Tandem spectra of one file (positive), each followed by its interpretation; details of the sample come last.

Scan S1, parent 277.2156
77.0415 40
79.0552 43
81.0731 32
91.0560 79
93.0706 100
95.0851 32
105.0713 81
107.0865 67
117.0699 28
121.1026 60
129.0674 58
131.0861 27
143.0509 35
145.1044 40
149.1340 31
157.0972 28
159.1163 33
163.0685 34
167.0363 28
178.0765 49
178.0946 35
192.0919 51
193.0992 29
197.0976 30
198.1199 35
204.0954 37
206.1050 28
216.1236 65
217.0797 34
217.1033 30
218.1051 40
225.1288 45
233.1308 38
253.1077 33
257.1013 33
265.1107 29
Composition C18H29O2+; not identified further. Much of the strong signal is not assigned to this ion. tR 6.3 min.

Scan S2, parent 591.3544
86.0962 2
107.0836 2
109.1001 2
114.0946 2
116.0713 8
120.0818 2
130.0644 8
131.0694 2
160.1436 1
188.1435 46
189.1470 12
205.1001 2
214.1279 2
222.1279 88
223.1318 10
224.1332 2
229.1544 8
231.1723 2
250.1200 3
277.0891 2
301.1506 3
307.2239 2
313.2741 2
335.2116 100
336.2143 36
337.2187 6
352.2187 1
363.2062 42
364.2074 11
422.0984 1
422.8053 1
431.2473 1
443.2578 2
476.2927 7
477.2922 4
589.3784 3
Ion formula probably C34H47N4O5+. tR 6.3 min.
Annotated peaks: 116.0713 C5H10NO2+ | 130.0644 C9H8N+ | 188.1435 C13H18N+ | 222.1279 C16H16N+ | 229.1544 C11H21N2O3+ | 335.2116 C22H27N2O+ | 363.2062 C23H27N2O2+ | 477.2922 C33H37N2O+

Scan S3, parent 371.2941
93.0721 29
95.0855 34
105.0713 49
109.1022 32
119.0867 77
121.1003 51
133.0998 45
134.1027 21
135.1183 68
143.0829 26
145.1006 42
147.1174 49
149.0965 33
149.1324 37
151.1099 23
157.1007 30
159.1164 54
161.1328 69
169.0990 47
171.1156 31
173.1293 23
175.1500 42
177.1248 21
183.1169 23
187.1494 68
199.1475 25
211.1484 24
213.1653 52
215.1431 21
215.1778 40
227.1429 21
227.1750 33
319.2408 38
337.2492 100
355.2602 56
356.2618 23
Composition C25H39O2+; not identified further. tR 6.3 min.

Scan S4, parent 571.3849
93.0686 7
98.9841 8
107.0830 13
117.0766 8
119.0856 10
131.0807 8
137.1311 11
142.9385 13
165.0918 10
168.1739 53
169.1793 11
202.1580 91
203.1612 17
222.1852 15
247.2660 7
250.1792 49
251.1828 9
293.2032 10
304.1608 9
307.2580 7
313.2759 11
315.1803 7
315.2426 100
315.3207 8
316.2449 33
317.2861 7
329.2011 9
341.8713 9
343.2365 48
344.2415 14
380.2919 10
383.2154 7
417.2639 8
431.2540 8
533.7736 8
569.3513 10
Low-mass fragments fit 168.1739 C11H22N+, 165.0918 C10H13O2+, 131.0807 C5H11N2O2+, 119.0856 C9H11+. tR 6.4 min.

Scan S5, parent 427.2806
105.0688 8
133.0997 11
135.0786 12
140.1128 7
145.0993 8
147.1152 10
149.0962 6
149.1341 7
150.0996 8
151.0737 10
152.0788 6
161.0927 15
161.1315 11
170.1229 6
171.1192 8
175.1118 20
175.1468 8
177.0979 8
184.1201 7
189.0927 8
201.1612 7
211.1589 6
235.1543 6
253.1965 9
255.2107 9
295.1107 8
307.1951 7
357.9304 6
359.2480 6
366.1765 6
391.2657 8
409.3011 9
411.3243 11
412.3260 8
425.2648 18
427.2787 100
Ion formula probably C25H40NaO4+. This ion alone may not settle the call. tR 6.5 min.

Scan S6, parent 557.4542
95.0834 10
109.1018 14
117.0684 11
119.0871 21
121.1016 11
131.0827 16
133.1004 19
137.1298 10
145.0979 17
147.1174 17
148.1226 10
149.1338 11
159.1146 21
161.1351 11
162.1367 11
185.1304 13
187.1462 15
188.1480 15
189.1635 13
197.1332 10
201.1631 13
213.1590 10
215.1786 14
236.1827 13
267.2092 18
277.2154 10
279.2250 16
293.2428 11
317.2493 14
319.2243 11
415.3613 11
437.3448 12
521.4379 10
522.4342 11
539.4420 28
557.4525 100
Ion formula probably C36H61O4+. tR 6.6 min.

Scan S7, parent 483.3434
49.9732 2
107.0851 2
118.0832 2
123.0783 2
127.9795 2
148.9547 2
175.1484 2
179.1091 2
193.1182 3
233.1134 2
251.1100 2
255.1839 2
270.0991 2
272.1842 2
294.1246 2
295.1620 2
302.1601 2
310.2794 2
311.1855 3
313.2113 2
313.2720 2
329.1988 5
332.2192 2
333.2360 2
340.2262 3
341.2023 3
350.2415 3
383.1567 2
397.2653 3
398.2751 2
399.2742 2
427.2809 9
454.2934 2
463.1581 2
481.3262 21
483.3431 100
Ion formula probably C29H48NaO4+. A better scan would help confirm this. tR 6.6 min.

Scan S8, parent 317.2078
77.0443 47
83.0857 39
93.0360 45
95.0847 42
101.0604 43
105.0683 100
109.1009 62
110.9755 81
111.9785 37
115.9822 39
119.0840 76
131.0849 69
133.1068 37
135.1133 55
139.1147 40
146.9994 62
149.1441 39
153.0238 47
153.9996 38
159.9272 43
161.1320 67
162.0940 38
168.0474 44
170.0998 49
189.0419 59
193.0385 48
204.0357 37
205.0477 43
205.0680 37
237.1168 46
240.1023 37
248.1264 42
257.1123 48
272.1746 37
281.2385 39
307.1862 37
Composition C18H30NaO3+; not identified further. This ion alone may not settle the call. Much of the strong signal is not assigned to this ion. tR 6.7 min.

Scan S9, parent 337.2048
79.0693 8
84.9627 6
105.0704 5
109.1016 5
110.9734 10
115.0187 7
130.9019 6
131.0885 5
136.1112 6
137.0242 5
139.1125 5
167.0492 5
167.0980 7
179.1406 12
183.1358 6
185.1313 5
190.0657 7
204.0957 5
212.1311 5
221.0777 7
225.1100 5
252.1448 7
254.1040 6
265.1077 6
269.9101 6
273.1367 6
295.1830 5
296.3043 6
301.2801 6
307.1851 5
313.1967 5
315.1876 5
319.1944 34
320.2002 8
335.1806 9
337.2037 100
Mass differences fit H2O to 319.1944. Low-mass fragments fit 139.1125 C9H15O+, 109.1016 C8H13+, 105.0704 C8H9+. tR 6.7 min.

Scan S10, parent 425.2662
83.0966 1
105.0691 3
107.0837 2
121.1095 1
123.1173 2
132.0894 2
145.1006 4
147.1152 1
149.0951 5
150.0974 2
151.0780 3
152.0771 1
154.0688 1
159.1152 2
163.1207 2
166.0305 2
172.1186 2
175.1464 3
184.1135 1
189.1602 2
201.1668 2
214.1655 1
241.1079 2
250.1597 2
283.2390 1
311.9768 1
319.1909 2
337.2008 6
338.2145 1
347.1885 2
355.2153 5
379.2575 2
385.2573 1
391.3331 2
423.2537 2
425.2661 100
Ion formula probably C25H38NaO4+. A better scan would help confirm this. tR 6.8 min.

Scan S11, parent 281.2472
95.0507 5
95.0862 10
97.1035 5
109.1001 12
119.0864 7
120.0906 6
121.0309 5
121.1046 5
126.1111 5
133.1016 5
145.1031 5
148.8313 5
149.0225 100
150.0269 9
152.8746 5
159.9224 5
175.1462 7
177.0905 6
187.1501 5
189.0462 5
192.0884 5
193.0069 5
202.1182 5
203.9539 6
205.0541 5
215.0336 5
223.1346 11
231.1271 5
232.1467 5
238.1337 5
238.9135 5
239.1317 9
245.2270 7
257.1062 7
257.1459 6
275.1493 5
Ion formula probably C18H33O2+. Much of the strong signal is not assigned to this ion. tR 7.0 min.

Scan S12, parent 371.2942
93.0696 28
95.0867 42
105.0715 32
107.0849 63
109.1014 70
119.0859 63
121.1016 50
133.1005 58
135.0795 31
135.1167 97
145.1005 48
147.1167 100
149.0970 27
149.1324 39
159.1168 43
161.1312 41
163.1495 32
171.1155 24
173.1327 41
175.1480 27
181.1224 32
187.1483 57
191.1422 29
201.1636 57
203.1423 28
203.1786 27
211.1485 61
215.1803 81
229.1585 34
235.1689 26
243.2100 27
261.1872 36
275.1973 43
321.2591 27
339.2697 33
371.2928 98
[M+H-2H2O]+ of C25H42O4; probably Methyl Deoxycholate, COC(=O)CCC(C)C1CCC2C3CCC4CC(O)CCC4(C)C3CC(O)C12C or a near isomer. Likely class: Steroids and steroid derivatives. tR 7.0 min.
Ranked candidates: Methyl Deoxycholate, COC(=O)CCC(C)C1CCC2C3CCC4CC(O)CCC4(C)C3CC(O)C12C as [M+H-2H2O]+, p=40% | COC(=O)CCC(C)C1CCC2C3C(O)CC4CC(O)CCC4(C)C3CCC12C as [M+H-2H2O]+, p=6% | COC(=O)CCC(C)C1CCC2C3CCC4C=CCCC4(C)C3CC(O)C12C as [M+H-H2O]+, p=5% | COC(=O)CCC(C)C1CCC2C3CCC4CC(O)CCC4(C)C3C(O)CC12C as [M+H-2H2O]+, p=5% | CC(CCC(=O)O)C1(C)CCC2C3C(O)CC4CC(O)CCC4(C)C3CCC21C as [M+H-2H2O]+, p=3% | something else, p=41%
Annotated peaks: 93.0696 C7H9+ | 107.0849 C8H11+ | 109.1014 C8H13+ | 119.0859 C9H11+ | 121.1016 C9H13+ | 133.1005 C10H13+ | 135.0795 C9H11O+ | 135.1167 C10H15+ | 145.1005 C11H13+ | 147.1167 C11H15+ | 149.0970 C10H13O+ | 149.1324 C11H17+ | 159.1168 C12H15+ | 161.1312 C12H17+ | 171.1155 C13H15+ | 173.1327 C13H17+ | 175.1480 C13H19+ | 181.1224 C11H17O2+ | 187.1483 C14H19+ | 191.1422 C13H19O+ | 201.1636 C15H21+ | 203.1423 C14H19O+ | 203.1786 C15H23+ | 211.1485 C16H19+ | 215.1803 C16H23+ | 229.1585 C16H21O+ | 235.1689 C15H23O2+ | 243.2100 C18H27+ | 321.2591 C24H33+ (CH6O2 lost) | 339.2697 C24H35O+ (CH4O lost) | 371.2928 precursor

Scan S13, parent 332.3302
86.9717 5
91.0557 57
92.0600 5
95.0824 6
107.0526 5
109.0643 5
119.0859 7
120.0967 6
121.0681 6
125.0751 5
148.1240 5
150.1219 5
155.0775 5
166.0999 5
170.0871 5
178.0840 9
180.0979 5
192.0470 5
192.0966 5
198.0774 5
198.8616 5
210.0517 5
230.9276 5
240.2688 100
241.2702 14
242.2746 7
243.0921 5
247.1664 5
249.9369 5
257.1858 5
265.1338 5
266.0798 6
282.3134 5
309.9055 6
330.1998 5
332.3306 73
[M]+ of C23H42N; a weak lead is Benzyl-dimethyl-tetradecylammonium, CCCCCCCCCCCCCC[N+](C)(C)Cc1ccccc1 or something close to it. Likely class: Benzene and substituted derivatives. tR 7.0 min.
Ranked candidates for C23H42N [M]+: Benzyl-dimethyl-tetradecylammonium, CCCCCCCCCCCCCC[N+](C)(C)Cc1ccccc1, p=58% | benzyl-ethyl-methyl-tridecylazanium, CCCCCCCCCCCCC[N+](C)(CC)Cc1ccccc1, p=7% | something else, p=35%
Annotated peaks: 119.0859 C9H11+ | 240.2688 C16H34N+ (C7H8 lost) | 282.3134 C19H40N+ (C4H2 lost) | 332.3306 precursor

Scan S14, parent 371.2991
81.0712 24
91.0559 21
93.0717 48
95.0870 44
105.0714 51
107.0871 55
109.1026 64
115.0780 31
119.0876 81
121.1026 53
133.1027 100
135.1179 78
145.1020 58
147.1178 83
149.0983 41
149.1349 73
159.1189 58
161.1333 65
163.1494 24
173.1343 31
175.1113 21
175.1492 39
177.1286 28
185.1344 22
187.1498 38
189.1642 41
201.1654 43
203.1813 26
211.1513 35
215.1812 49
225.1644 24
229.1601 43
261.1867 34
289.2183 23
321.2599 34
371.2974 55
Low-mass fragments fit 161.1333 C12H17+, 145.1020 C11H13+. tR 7.0 min.

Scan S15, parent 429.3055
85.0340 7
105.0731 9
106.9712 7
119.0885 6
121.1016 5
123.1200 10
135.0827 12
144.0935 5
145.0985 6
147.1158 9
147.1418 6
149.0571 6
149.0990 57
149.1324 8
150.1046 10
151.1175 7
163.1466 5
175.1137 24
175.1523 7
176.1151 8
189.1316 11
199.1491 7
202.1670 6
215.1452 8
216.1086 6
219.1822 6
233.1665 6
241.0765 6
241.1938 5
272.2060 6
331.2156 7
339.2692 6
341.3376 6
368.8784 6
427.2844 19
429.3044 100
Low-mass fragments fit 149.1324 C11H17+, 121.1016 C9H13+. tR 7.0 min.

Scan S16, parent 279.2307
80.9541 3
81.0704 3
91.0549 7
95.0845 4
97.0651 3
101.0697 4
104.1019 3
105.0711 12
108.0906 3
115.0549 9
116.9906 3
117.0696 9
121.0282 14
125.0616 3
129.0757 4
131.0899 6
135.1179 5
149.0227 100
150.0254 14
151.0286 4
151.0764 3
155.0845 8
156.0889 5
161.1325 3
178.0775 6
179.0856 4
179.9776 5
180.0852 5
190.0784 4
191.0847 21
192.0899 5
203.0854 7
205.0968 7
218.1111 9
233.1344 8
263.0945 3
Ion formula probably C18H31O2+. A better scan would help confirm this. Much of the strong signal is not assigned to this ion. tR 7.1 min.

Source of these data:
Source: Mus musculus
Acquired on: maXis
Treatment stage: Post-treatment
Treatment: drinking water only (control)
Material: feces
Time: day after treatment: d18
Method: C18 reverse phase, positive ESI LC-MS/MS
Tags: Metabolomics
